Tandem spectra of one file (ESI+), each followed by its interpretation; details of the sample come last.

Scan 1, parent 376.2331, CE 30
88.1117/100 <C5H14N+>
97.0646/66 <C6H9O+>
99.0442/89 <C5H7O2+>
115.0761/88 <C6H11O2+>
What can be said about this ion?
Tentative composition C18H34NO7+. This scan alone may not settle the call. Estimated probability 0.88. RT = 3.1 min

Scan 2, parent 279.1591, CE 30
57.0699/4 <C4H9+>
59.0495/2
149.0232/100 <C8H5O3+ (loss of C8H18O)>
150.0266/2
205.0880/1
279.1560/1 <C16H23O4+ precursor>
Annotation?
Tentatively Dibutyl phthalate, CCCCOC(=O)c1ccccc1C(=O)OCCCC or a related isomer (C16H22O4, [M+H]+). Class: Benzene and substituted derivatives. Estimated probability 0.59. RT = 3.1 min.
Structure candidates for C16H22O4 [M+H]+, most likely first: Dibutyl phthalate, CCCCOC(=O)c1ccccc1C(=O)OCCCC, p=0.32; Butyl isobutyl phthalate, CCCCOC(=O)c1ccccc1C(=O)OCC(C)C, p=0.06; Octyl hydrogen phthalate, CCCCCCCCOC(=O)c1ccccc1C(=O)O, p=0.04; Diisobutyl phthalate, CC(C)COC(=O)c1ccccc1C(=O)OCC(C)C, p=0.03; none of these, p=0.55

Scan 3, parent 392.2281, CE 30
74.0966/44 <C4H12N+>
88.1124/85 <C5H14N+>
97.0647/67 <C6H9O+>
113.0596/62 <C6H9O2+>
123.0807/41 <C8H11O+>
149.0238/100 <C8H5O3+>
323.0275/38
Which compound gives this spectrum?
Tentative composition C18H34NO8+. This scan alone may not settle the call. Estimated probability 0.79. RT = 3.1 min

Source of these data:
Organism: Caenorhabditis elegans
MS platform: Thermo Orbitrap ID-X Tribrid
Time: day 1 adult
Material: whole worms (day 1 adults)
Genotype: osm-8(dr170) mutant
Method: positive mode lipidomics, C18
Medium: NGM plates with OP50, 51 mM NaCl
This injection: sample source: C.Elegans tissue
Dataset: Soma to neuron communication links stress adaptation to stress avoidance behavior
